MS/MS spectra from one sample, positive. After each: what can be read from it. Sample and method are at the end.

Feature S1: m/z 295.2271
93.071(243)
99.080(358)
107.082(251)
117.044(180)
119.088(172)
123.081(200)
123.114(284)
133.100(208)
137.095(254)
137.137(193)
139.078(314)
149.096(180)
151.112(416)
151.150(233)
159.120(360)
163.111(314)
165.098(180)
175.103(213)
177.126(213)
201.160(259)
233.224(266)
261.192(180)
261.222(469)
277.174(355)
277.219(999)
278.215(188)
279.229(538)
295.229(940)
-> The ion is C18H31O3+. Retention 5.2 min.

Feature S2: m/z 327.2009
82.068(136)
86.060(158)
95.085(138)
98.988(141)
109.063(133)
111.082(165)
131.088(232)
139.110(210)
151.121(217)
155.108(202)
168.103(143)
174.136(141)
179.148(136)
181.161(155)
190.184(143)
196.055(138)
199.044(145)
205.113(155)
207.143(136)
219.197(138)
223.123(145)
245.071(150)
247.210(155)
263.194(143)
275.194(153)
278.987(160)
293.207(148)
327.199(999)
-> Best ion formula, uncertain: C14H31O8+. The call may need more than this one scan. Much of the strong signal is not assigned to this ion. Retention 5.3 min.

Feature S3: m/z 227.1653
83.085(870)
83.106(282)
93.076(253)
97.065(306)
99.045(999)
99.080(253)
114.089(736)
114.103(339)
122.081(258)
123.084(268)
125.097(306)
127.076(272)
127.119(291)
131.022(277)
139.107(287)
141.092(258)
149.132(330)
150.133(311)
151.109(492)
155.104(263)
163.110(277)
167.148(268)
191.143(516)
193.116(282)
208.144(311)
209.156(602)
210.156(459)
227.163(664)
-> Best ion formula, uncertain: C13H23O3+. Retention 5.3 min.

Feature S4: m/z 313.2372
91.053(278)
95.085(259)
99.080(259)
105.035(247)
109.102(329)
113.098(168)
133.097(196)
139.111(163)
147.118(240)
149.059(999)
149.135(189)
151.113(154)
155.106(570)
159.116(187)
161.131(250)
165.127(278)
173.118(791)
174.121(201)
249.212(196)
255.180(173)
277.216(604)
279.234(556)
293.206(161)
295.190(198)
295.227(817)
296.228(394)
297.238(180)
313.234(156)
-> Likely the lipid FA 18:2;O2 (C18H32O4, [M+H]+). Retention 5.4 min.
Peaks: 313.234 = C18H33O4+ (precursor); 295.227 = C18H31O3+; 277.216 = C18H29O2+; 173.118 = C9H17O3+; 165.127 = C11H17O+; 161.131 = C12H17+; 159.116 = C12H15+; 155.106 = C9H15O2+; 151.113 = C10H15O+; 149.059 = C9H9O2+; 147.118 = C11H15+; 139.111 = C9H15O+; 109.102 = C8H13+; 105.035 = C7H5O+; 99.080 = C6H11O+; 95.085 = C7H11+; 91.053 = C7H7+

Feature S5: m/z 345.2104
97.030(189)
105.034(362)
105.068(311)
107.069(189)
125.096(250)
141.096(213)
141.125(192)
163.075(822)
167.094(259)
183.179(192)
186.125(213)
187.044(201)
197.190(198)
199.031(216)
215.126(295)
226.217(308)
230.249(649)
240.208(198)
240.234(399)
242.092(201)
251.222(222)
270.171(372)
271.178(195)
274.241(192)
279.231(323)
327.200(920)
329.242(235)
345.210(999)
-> Mass differences fit H2O to 327.200. Small ions: 107.069 C4H11O3+, 97.030 C5H5O2+. No formula scored well. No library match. Retention 5.4 min.

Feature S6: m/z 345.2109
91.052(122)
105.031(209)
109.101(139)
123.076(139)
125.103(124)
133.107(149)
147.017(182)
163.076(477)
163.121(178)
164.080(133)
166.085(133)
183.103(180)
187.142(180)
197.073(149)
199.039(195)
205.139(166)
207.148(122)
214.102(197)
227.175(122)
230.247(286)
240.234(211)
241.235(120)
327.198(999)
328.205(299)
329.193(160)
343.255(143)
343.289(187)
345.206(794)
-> Mass differences fit H2O to 327.198. No formula scored well. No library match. Retention 5.4 min.

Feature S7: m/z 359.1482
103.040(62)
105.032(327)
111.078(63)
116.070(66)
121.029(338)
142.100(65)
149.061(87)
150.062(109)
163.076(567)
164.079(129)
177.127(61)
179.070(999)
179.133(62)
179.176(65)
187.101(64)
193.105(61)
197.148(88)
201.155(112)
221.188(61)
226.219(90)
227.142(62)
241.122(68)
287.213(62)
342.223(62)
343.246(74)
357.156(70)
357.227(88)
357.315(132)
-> C20H23O6+; most likely C20H22O6 as [M+H]+. No structure assigned. Retention 5.4 min.
Peaks: 241.122 = C16H17O2+; 227.142 = C16H19O+; 179.070 = C10H11O3+; 177.127 = C12H17O+; 163.076 = C10H11O2+; 149.061 = C9H9O2+; 121.029 = C7H5O2+; 105.032 = C7H5O+; 103.040 = C4H7O3+

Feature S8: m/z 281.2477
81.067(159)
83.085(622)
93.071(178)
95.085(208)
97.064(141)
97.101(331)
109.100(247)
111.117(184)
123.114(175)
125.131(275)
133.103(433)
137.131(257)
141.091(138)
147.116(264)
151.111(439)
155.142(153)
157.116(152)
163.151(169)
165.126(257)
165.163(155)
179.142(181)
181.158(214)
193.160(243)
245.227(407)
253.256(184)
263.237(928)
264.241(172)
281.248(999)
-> Likely the lipid FA 18:2 (C18H32O2, [M+H]+). Retention 5.6 min.
Peaks: 281.248 = C18H33O2+ (precursor); 263.237 = C18H31O+; 245.227 = C18H29+; 193.160 = C13H21O+; 181.158 = C12H21O+; 179.142 = C12H19O+; 165.163 = C12H21+; 155.142 = C10H19O+; 151.111 = C10H15O+; 147.116 = C11H15+; 141.091 = C8H13O2+; 111.117 = C8H15+; 109.100 = C8H13+; 97.101 = C7H13+; 97.064 = C6H9O+; 95.085 = C7H11+; 93.071 = C7H9+; 83.085 = C6H11+

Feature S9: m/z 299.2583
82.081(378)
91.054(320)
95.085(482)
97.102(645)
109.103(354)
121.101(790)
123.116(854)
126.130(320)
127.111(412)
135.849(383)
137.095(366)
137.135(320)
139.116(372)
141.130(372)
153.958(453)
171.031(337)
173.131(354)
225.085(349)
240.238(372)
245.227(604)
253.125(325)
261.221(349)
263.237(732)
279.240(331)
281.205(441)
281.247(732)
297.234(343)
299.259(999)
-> The ion is C18H35O3+. Much of the strong signal is not assigned to this ion. Retention 5.6 min.

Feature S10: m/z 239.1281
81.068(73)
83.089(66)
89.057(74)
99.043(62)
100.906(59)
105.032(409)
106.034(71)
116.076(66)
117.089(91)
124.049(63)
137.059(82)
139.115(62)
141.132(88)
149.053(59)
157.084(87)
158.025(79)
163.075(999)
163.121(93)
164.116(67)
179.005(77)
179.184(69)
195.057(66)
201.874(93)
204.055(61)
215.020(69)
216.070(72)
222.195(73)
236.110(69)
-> C13H19O4+; most likely C13H18O4 as [M+H]+. No structure assigned. Likely class: Benzene and substituted derivatives. Retention 5.6 min.
Peaks: 163.075 = C10H11O2+; 137.059 = C8H9O2+; 105.032 = C7H5O+; 99.043 = C5H7O2+
Ranked candidates for C13H18O4 [M+H]+: 0.29 1-(2-hydroxypropoxy)propan-2-yl benzoate, CC(O)COCC(C)OC(=O)c1ccccc1; 0.07 1-(1-hydroxypropan-2-yloxy)propan-2-yl benzoate, CC(CO)OCC(C)OC(=O)c1ccccc1; 0.64 none of these

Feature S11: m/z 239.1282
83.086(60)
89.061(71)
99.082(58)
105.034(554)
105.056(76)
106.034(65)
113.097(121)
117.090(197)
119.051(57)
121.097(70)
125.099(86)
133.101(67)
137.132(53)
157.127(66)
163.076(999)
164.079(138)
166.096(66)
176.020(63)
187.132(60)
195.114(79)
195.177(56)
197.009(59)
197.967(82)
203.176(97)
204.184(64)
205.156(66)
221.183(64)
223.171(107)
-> C13H19O4+; most likely C13H18O4 as [M+H]+. No structure assigned. Likely class: Benzene and substituted derivatives. Retention 5.8 min.
Peaks: 163.076 = C10H11O2+; 137.132 = C10H17+; 133.101 = C10H13+; 117.090 = C6H13O2+; 113.097 = C7H13O+; 105.034 = C7H5O+; 89.061 = C4H9O2+; 83.086 = C6H11+
Ranked candidates for C13H18O4 [M+H]+: 0.38 1-(2-hydroxypropoxy)propan-2-yl benzoate, CC(O)COCC(C)OC(=O)c1ccccc1; 0.09 1-(1-hydroxypropan-2-yloxy)propan-2-yl benzoate, CC(CO)OCC(C)OC(=O)c1ccccc1; 0.53 none of these

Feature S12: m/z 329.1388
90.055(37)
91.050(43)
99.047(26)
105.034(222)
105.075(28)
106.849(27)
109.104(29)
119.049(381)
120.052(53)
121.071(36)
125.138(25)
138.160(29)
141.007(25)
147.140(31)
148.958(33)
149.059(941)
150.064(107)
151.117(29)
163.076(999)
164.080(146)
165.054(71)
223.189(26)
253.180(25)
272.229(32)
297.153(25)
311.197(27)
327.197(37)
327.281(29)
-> Tentatively 2-(2-benzoyloxyethoxy)ethyl 4-methylbenzoate, Cc1ccc(C(=O)OCCOCCOC(=O)c2ccccc2)cc1 (C19H20O5, [M+H]+). Likely class: Benzene and substituted derivatives. Retention 5.8 min.
Peaks: 165.054 = C9H9O3+; 163.076 = C10H11O2+; 149.059 = C9H9O2+; 119.049 = C8H7O+; 105.034 = C7H5O+
Ranked candidates for C19H20O5 [M+H]+: 0.59 2-(2-benzoyloxyethoxy)ethyl 4-methylbenzoate, Cc1ccc(C(=O)OCCOCCOC(=O)c2ccccc2)cc1; 0.41 none of these

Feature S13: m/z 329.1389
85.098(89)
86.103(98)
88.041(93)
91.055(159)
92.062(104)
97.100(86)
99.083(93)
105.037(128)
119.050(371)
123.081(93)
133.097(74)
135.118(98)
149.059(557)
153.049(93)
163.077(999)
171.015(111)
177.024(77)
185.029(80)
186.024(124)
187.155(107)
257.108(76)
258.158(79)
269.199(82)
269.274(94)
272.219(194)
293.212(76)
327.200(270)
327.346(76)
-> Best ion formula, uncertain: C19H21O5+. Retention 5.9 min.
Peaks: 163.077 = C10H11O2+; 149.059 = C9H9O2+; 135.118 = C10H15+; 123.081 = C8H11O+; 119.050 = C8H7O+; 97.100 = C7H13+; 91.055 = C7H7+

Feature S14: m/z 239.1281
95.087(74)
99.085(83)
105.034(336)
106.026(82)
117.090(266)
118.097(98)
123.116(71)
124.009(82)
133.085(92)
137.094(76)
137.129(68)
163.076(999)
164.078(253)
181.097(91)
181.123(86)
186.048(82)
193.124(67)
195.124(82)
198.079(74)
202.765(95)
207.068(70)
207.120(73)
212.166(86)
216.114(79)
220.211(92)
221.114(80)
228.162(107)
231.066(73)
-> C13H19O4+; most likely C13H18O4 as [M+H]+. No structure assigned. Likely class: Benzene and substituted derivatives. Retention 5.9 min.
Peaks: 193.124 = C12H17O2+; 181.123 = C11H17O2+; 163.076 = C10H11O2+; 133.085 = C6H13O3+; 123.116 = C9H15+; 117.090 = C6H13O2+; 105.034 = C7H5O+; 95.087 = C7H11+
Ranked candidates for C13H18O4 [M+H]+: 0.38 1-(2-hydroxypropoxy)propan-2-yl benzoate, CC(O)COCC(C)OC(=O)c1ccccc1; 0.09 1-(1-hydroxypropan-2-yloxy)propan-2-yl benzoate, CC(CO)OCC(C)OC(=O)c1ccccc1; 0.53 none of these

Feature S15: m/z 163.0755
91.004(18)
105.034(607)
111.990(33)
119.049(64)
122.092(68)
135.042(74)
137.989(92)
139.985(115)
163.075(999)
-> C10H11O2+; most likely C10H10O2 as [M+H]+. No structure assigned. Retention 5.9 min.
Peaks: 163.075 = C10H11O2+ (precursor); 119.049 = C8H7O+; 105.034 = C7H5O+
Ranked candidates for C10H10O2 [M+H]+: 0.24 3-methyl-2,4-benzodioxepine, CC1OC=c2ccccc2=CO1; 0.06 Benzoylacetone, CC(=O)CC(=O)c1ccccc1; 0.05 1-(7-methoxycyclohepta-1,3,4,6-tetraen-1-yl)ethanone, COC1=CC=C=CC=C1C(C)=O; 0.04 Allyl benzoate, C=CCOC(=O)c1ccccc1; 0.61 none of these

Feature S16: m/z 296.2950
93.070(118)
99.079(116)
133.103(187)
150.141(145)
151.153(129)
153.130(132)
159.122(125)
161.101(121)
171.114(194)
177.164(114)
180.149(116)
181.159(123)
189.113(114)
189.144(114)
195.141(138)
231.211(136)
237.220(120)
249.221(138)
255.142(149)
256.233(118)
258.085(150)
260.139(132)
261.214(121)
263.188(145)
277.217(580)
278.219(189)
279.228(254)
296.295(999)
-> Mass differences fit C3H9N to 237.220. No formula scored well. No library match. Retention 6.0 min.

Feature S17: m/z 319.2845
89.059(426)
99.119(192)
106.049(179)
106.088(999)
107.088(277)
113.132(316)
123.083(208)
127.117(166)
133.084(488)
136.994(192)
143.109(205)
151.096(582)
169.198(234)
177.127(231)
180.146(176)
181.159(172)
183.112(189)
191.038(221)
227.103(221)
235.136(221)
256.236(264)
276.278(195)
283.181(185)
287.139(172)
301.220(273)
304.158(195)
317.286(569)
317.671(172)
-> Best ion formula, uncertain: C18H39O4+. This scan alone may not settle the call. Much of the strong signal is not assigned to this ion. Retention 6.0 min.

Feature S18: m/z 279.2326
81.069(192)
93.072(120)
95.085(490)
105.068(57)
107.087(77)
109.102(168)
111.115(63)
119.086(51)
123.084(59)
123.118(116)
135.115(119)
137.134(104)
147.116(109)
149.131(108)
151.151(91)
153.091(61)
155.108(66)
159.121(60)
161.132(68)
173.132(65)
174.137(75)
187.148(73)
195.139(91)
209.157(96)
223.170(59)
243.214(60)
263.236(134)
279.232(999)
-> Likely the lipid FA 18:3 (C18H30O2, [M+H]+). Retention 6.1 min.
Peaks: 279.232 = C18H31O2+ (precursor); 223.170 = C14H23O2+; 195.139 = C12H19O2+; 161.132 = C12H17+; 155.108 = C9H15O2+; 153.091 = C9H13O2+; 149.131 = C11H17+; 147.116 = C11H15+; 137.134 = C10H17+; 123.118 = C9H15+; 119.086 = C9H11+; 109.102 = C8H13+; 107.087 = C8H11+; 95.085 = C7H11+; 81.069 = C6H9+

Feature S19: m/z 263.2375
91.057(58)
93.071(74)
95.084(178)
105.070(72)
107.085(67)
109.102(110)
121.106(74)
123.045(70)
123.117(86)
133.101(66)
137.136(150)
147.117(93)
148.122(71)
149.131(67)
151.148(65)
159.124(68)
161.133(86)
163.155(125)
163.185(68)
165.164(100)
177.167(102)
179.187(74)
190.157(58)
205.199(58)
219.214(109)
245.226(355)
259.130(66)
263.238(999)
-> The ion is C18H31O+. Retention 6.3 min.

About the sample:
Source: Homo sapiens
MS platform: maXis (Bruker Daltonics maXis series)
Study design: Human stool samples were profiled to compare high and low biomass swab and extraction approaches by LC-MS/MS. Runs include a dilution series of a stool sample and plate-based swab extractions.
Preparation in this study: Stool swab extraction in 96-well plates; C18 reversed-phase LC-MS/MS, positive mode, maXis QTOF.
Material: human stool
Study: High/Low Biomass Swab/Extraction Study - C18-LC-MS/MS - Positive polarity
Tags: HighBiomass, LowBiomass
